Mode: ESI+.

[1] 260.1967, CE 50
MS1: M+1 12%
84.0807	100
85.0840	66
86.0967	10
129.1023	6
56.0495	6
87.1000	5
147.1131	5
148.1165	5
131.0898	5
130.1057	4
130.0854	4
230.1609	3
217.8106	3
[M+H]+ of C12H25N3O3; a weak lead is H-Lys-Leu-OH, CC(C)CC(NC(=O)C(N)CCCCN)C(=O)O or something close to it. Likely class: Carboxylic acids and derivatives. Retention 12.1 min.
Peak formulas, by exact mass: 56.0495: C3H6N+; 84.0807: C5H10N+; 86.0967: C5H12N+; 129.1023: C6H13N2O+; 147.1131: C6H15N2O2+

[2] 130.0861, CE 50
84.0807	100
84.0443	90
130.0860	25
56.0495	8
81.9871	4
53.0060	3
[M+H]+ of C6H11NO2; best candidate, uncertain: Pipecolic acid, O=C(O)C1CCCCN1. Likely class: Carboxylic acids and derivatives. The spectrum may be mixed. Retention 12.2 min.
Peak formulas, by exact mass: 56.0495: C3H6N+; 84.0443: C4H6NO+; 84.0807: C5H10N+; 130.0860: precursor
Possible structures for C6H11NO2 [M+H]+ (probability): Pipecolic acid, O=C(O)C1CCCCN1 70%; something else 30%

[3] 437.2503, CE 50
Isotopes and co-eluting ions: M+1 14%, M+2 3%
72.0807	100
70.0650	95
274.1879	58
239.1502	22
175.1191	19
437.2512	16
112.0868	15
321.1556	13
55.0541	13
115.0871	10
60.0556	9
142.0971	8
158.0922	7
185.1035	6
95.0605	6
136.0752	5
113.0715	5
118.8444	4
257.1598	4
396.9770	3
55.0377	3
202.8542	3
[M+H]+ of C20H32N6O5; a weak lead is Val-Arg-Tyr, CC(C)C(N)C(=O)NC(CCCN=C(N)N)C(=O)NC(Cc1ccc(O)cc1)C(=O)O or something close to it. Likely class: Polypeptides. Retention 12.2 min.
Peak formulas, by exact mass: 55.0541: C4H7+; 70.0650: C4H8N+; 72.0807: C4H10N+; 95.0605: C5H7N2+; 112.0868: C5H10N3+; 113.0715: C5H9N2O+; 115.0871: C5H11N2O+; 136.0752: C8H10NO+; 142.0971: C6H12N3O+; 158.0922: C6H12N3O2+; 175.1191: C6H15N4O2+; 185.1035: C7H13N4O2+; 239.1502: C11H19N4O2+; 274.1879: C11H24N5O3+; 321.1556: C15H21N4O4+; 437.2512: precursor
Possible structures for C20H32N6O5 [M+H]+ (probability): Val-Arg-Tyr, CC(C)C(N)C(=O)NC(CCCN=C(N)N)C(=O)NC(Cc1ccc(O)cc1)C(=O)O 29%; something else 71%

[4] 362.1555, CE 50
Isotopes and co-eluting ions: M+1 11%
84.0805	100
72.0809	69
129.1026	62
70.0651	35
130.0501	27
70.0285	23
[M+H]+ of C14H23N3O8; a weak lead is Val-Asp-Glu, CC(C)C(N)C(=O)NC(CC(=O)O)C(=O)NC(CCC(=O)O)C(=O)O or something close to it. Likely class: Polypeptides. Retention 12.2 min.
Peak formulas, by exact mass: 70.0285: C3H4NO+; 70.0651: C4H8N+; 72.0809: C4H10N+; 84.0805: C5H10N+; 129.1026: C6H13N2O+; 130.0501: C5H8NO3+
Possible structures for C14H23N3O8 [M+H]+ (probability): Val-Asp-Glu, CC(C)C(N)C(=O)NC(CC(=O)O)C(=O)NC(CCC(=O)O)C(=O)O 34%; Val-Glu-Asp, CC(C)C(N)C(=O)NC(CCC(=O)O)C(=O)NC(CC(=O)O)C(=O)O 4%; something else 62%

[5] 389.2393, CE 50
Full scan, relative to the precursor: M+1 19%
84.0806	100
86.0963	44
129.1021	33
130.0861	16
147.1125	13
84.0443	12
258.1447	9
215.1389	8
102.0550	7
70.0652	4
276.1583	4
[M+H]+ of C17H32N4O6; a weak lead is Lys-Ile-Glu, CCC(C)C(NC(=O)C(N)CCCCN)C(=O)NC(CCC(=O)O)C(=O)O or something close to it. Likely class: Polypeptides. Retention 12.2 min.
Peak formulas, by exact mass: 70.0652: C4H8N+; 84.0443: C4H6NO+; 84.0806: C5H10N+; 86.0963: C5H12N+; 102.0550: C4H8NO2+; 129.1021: C6H13N2O+; 130.0861: C6H12NO2+; 147.1125: C6H15N2O2+; 215.1389: C10H19N2O3+; 258.1447: C11H20N3O4+
Possible structures for C17H32N4O6 [M+H]+ (probability): Lys-Ile-Glu, CCC(C)C(NC(=O)C(N)CCCCN)C(=O)NC(CCC(=O)O)C(=O)O 30%; Lys-Leu-Glu, CC(C)CC(NC(=O)C(N)CCCCN)C(=O)NC(CCC(=O)O)C(=O)O 11%; something else 59%

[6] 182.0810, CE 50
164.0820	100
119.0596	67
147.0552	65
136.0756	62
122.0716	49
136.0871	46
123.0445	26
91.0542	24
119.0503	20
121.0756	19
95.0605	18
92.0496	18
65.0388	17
Composition C9H12NO3+; not identified further. The spectrum may be mixed. Retention 12.2 min.

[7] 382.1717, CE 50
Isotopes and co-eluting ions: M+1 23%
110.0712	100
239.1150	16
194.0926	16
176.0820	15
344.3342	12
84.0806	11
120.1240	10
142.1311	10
Ion C16H24N5O6+, likely [M+H]+ of C16H23N5O6; structure open. Retention 12.2 min.
Peak formulas, by exact mass: 84.0806: C5H10N+; 110.0712: C5H8N3+; 176.0820: C9H10N3O+; 194.0926: C9H12N3O2+; 239.1150: C12H17NO4+•

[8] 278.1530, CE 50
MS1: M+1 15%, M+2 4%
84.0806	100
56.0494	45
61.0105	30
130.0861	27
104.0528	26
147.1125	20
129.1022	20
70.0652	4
[M+H]+ of C11H23N3O3S; a weak lead is methionyllysine, CSCCC(N)C(=O)NC(CCCCN)C(=O)O or something close to it. Retention 12.2 min.
Peak formulas, by exact mass: 56.0494: C3H6N+; 61.0105: C2H5S+; 84.0806: C5H10N+; 104.0528: C4H10NS+; 129.1022: C6H13N2O+; 130.0861: C6H12NO2+; 147.1125: C6H15N2O2+
Possible structures for C11H23N3O3S [M+H]+ (probability): methionyllysine, CSCCC(N)C(=O)NC(CCCCN)C(=O)O 66%; something else 34%

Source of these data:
Sample origin: Escherichia coli
Mass spectrometer: Thermo Orbitrap Exploris 240
Sample: strain: clinical isolate; dose: 4x MIC; time: 4 h; material: culture supernatant
Data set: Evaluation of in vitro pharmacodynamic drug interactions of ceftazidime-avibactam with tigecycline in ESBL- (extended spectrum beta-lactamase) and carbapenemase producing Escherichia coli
